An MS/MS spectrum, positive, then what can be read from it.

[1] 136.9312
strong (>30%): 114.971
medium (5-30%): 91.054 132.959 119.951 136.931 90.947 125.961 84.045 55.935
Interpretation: Likely inorganic or metal-containing ion. (p = 0.80). Observed at 0.9 min.

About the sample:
Instrument: Q Exactive
Study design: Reference standards of bile acids and related lipids were analysed by LC-MS/MS to build a spectral library. Runs are individual standards, standard mixes, blanks and washes, so no biological comparison is designed.
Run type: standard
Method: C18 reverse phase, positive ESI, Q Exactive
Material: glycocholic acid
Project: ONR Primary Bile acids
